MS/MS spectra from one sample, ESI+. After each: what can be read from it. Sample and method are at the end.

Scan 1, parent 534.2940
534.2932:1.00 (precursor)
104.1068:0.92 (C5H14NO+)
475.2213:0.19 (C21H41KO7P+ (loss of C3H9N))
86.0963:0.17 (C5H12N+)
60.0809:0.03
-> Probably LPC 16:0, C24H50NO7P, as [M+K]+. Retention time: 5.2 min. Collision energy 32.

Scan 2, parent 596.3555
184.0728:1.00 (C5H15NO4P+)
596.3550:0.50 (precursor)
86.0963:0.24 (C5H12N+)
124.9995:0.12 (C2H6O4P+)
60.0808:0.05 (C3H10N+)
-> Probably PC 20:1;O2, C28H54NO10P, as [M+H]+. Retention time: 5.2 min. Collision energy 32.

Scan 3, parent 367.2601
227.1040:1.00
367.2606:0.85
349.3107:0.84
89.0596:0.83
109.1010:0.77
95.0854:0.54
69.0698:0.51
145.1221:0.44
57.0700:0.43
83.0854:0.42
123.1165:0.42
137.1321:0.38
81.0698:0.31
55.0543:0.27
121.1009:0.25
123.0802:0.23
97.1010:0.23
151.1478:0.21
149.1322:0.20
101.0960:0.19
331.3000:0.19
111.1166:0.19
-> By mass alone: 151.1478 C11H19+, 149.1322 C11H17+, 137.1321 C10H17+, 111.1166 C8H15+, 109.1010 C8H13+, 97.1010 C7H13+, 95.0854 C7H11+, 89.0596 C4H9O2+, 83.0854 C6H11+, 81.0698 C6H9+, 69.0698 C5H9+, 57.0700 C4H9+, 55.0543 C4H7+. Commonly read as 89.0596 (polyethylene glycol unit), though other structures fit. No formula scored well. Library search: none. The spectrum may be mixed. Retention time: 5.2 min. Collision energy 32.

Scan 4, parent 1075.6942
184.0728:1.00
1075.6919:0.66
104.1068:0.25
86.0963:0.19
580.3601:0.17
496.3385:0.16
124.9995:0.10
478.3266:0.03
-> By mass alone: 104.1068 C5H14NO+, 86.0963 C5H12N+. Commonly read as 104.1068 (choline), though other structures fit. No formula scored well. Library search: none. Retention time: 5.3 min. Collision energy 32.

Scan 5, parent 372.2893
62.0600:1.00 (C2H8NO+)
372.2897:0.70 (precursor)
67.0542:0.26 (C5H7+)
95.0854:0.25 (C7H11+)
93.0698:0.24 (C7H9+)
81.0697:0.24 (C6H9+)
91.0541:0.20 (C7H7+)
119.0853:0.19 (C9H11+)
79.0541:0.19 (C6H7+)
109.1010:0.19 (C8H13+)
105.0696:0.16 (C8H9+)
131.0853:0.16 (C10H11+)
107.0854:0.14 (C8H11+)
121.1009:0.13
69.0698:0.13 (C5H9+)
295.2258:0.13
159.1161:0.12 (C12H15+)
145.1010:0.12 (C11H13+)
133.1010:0.11 (C10H13+)
147.1168:0.11 (C11H15+)
117.0695:0.11 (C9H9+)
337.2733:0.10
-> A weak lead: NAE 22:6, C24H37NO2, [M+H]+. The spectrum may be mixed. Retention time: 5.2 min. Collision energy 32.

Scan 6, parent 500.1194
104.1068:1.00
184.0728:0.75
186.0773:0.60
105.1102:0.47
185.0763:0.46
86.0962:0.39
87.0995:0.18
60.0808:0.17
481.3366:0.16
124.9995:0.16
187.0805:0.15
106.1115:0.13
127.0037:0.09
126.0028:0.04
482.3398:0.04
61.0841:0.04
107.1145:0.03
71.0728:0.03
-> By mass alone: 104.1068 C5H14NO+, 86.0962 C5H12N+, 60.0808 C3H10N+. Commonly read as 104.1068 (choline), though other structures fit. No formula scored well. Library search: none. The spectrum may be mixed. Retention time: 5.3 min. Collision energy 32.

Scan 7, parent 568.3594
184.0728:1.00 (C5H15NO4P+)
568.3597:0.42 (precursor)
86.0963:0.19 (C5H12N+)
124.9995:0.10 (C2H6O4P+)
60.0808:0.04
-> A weak lead: PC 19:0;O, C27H54NO9P, [M+H]+. Retention time: 5.3 min. Collision energy 32.

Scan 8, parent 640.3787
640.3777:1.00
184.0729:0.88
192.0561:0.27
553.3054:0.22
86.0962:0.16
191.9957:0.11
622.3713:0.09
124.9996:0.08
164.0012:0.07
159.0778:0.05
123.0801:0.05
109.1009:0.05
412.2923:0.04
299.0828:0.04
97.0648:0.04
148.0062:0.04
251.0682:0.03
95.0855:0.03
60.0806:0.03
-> By mass alone: 109.1009 C8H13+, 86.0962 C5H12N+. No formula scored well. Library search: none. Retention time: 5.2 min. Collision energy 32.

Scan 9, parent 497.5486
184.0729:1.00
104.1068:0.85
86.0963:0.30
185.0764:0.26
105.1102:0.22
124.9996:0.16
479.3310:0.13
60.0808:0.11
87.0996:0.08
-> By mass alone: 104.1068 C5H14NO+, 86.0963 C5H12N+, 60.0808 C3H10N+. Commonly read as 104.1068 (choline), though other structures fit. No formula scored well. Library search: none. The spectrum may be mixed. Retention time: 5.3 min. Collision energy 32.

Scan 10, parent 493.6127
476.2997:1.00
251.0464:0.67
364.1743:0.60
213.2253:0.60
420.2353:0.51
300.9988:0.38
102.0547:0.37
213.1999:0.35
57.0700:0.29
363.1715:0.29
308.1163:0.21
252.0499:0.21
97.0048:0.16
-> By mass alone: 102.0547 C4H8NO2+, 57.0700 C4H9+. No formula scored well. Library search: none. Retention time: 5.2 min. Collision energy 32.

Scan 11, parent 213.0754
109.0646:1.00 (C7H9O+)
107.0854:0.83 (C8H11+)
153.0907:0.64
93.0696:0.61 (C7H9+)
137.0956:0.60
111.0804:0.59 (C7H11O+)
97.0646:0.58 (C6H9O+)
195.1375:0.58
177.0903:0.54
121.1005:0.51
95.0490:0.49 (C6H7O+)
115.0752:0.45 (C6H11O2+ (loss of C4H2O3))
109.1006:0.39
177.1269:0.38
112.1116:0.36
135.0798:0.36 (C9H11O+ (loss of CH2O4))
95.0854:0.34 (C7H11+)
135.1165:0.33
129.1385:0.33
155.1061:0.32
195.1013:0.32
149.0959:0.30
-> Tentative composition C10H13O5+. Retention time: 5.3 min. Collision energy 32.

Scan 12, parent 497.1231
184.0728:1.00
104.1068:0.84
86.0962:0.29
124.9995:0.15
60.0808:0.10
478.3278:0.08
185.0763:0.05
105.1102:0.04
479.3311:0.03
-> By mass alone: 104.1068 C5H14NO+, 86.0962 C5H12N+, 60.0808 C3H10N+. Commonly read as 104.1068 (choline), though other structures fit. No formula scored well. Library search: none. The spectrum may be mixed. Retention time: 5.3 min. Collision energy 32.

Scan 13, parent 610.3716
184.0728:1.00 (C5H15NO4P+)
610.3716:0.49 (precursor)
86.0963:0.21 (C5H12N+)
124.9995:0.12 (C2H6O4P+)
60.0808:0.04 (C3H10N+)
575.5037:0.04
313.2728:0.03
-> A weak lead: PC 21:1;O2, C29H56NO10P, [M+H]+. Retention time: 5.2 min. Collision energy 32.

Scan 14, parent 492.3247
363.1711:1.00 (C20H28O4P+)
475.2957:0.89 (C28H44O4P+ (loss of NH3))
251.0462:0.81 (C12H12O4P+)
419.2333:0.43 (C24H36O4P+ (loss of C4H11N))
307.1088:0.39 (C16H20O4P+)
57.0699:0.18 (C4H9+ (*C(C)(C)C))
476.2998:0.05
364.1760:0.04
-> [M+NH4]+ of C28H43O4P, probably bis(2,4-ditert-butylphenyl) hydrogen phosphate, CC(C)(C)c1ccc(OP(=O)(O)Oc2ccc(C(C)(C)C)cc2C(C)(C)C)c(C(C)(C)C)c1. Class: Organic phosphoric acids and derivatives. Retention time: 5.3 min. Collision energy 32.
Chance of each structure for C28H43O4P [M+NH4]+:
- 0.72 bis(2,4-ditert-butylphenyl) hydrogen phosphate, CC(C)(C)c1ccc(OP(=O)(O)Oc2ccc(C(C)(C)C)cc2C(C)(C)C)c(C(C)(C)C)c1
- 0.28 not listed

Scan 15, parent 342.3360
283.2627:1.00 (C18H35O2+ (loss of C3H9N))
342.3362:0.83 (precursor)
57.0700:0.07 (C4H9+)
71.0854:0.05 (C5H11+)
-> [M]+ of C21H44NO2; probably hexadecanoylcholine, CCCCCCCCCCCCCCCC(=O)OCC[N+](C)(C)C or a near isomer. Retention time: 5.2 min. Collision energy 32.
Chance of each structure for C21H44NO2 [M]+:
- 0.71 hexadecanoylcholine, CCCCCCCCCCCCCCCC(=O)OCC[N+](C)(C)C
- 0.29 not listed

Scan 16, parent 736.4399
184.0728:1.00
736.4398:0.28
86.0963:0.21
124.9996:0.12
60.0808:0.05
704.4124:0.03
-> Formula candidates: C36H67NO12P+ 0.77; C41H63NNaO9+ 0.11. The first would be C36H66NO12P as [M+H]+. If C36H67NO12P+: main product ions: 184.0728 C5H15NO4P+, 124.9996 C2H6O4P+, 86.0963 C5H12N+, 60.0808 C3H10N+. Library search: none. Retention time: 5.2 min. Collision energy 32.

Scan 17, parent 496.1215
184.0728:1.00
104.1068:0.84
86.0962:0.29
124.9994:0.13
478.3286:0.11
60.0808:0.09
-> By mass alone: 104.1068 C5H14NO+, 86.0962 C5H12N+, 60.0808 C3H10N+. Commonly read as 104.1068 (choline), though other structures fit. Formula candidates: C23H23NNaO10+ 0.40. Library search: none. The spectrum may be mixed. Retention time: 5.3 min. Collision energy 32.

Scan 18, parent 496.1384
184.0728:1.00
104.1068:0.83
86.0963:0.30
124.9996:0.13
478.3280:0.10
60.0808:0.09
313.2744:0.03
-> By mass alone: 104.1068 C5H14NO+, 86.0963 C5H12N+, 60.0808 C3H10N+. Commonly read as 104.1068 (choline), though other structures fit. Formula candidates: C22H27NO10P+ 0.16. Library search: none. The spectrum may be mixed. Retention time: 5.2 min. Collision energy 32.

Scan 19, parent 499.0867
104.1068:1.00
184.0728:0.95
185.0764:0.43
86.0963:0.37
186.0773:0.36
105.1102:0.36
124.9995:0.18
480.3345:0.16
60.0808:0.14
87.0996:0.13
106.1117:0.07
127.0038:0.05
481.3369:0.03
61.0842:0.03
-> By mass alone: 104.1068 C5H14NO+, 86.0963 C5H12N+, 60.0808 C3H10N+. Commonly read as 104.1068 (choline), though other structures fit. No formula scored well. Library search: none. The spectrum may be mixed. Retention time: 5.2 min. Collision energy 32.

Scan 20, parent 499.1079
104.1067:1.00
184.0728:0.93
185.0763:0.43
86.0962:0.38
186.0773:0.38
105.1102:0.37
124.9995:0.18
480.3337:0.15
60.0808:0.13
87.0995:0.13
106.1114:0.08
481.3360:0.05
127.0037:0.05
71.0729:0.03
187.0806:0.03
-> By mass alone: 104.1067 C5H14NO+, 86.0962 C5H12N+, 60.0808 C3H10N+. Commonly read as 104.1067 (choline), though other structures fit. No formula scored well. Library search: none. The spectrum may be mixed. Retention time: 5.3 min. Collision energy 32.

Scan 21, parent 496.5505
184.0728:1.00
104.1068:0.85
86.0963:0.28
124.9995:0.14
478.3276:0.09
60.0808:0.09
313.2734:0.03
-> By mass alone: 104.1068 C5H14NO+, 86.0963 C5H12N+, 60.0808 C3H10N+. Commonly read as 104.1068 (choline), though other structures fit. No formula scored well. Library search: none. The spectrum may be mixed. Retention time: 5.2 min. Collision energy 32.

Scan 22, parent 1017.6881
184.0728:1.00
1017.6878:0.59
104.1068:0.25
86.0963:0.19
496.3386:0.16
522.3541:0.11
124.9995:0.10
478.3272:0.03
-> By mass alone: 104.1068 C5H14NO+, 86.0963 C5H12N+. Commonly read as 104.1068 (choline), though other structures fit. No formula scored well. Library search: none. Retention time: 5.2 min. Collision energy 32.

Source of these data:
Species: Mus musculus
Mass spectrometer: Thermo Q Exactive HF hybrid Orbitrap
Sample: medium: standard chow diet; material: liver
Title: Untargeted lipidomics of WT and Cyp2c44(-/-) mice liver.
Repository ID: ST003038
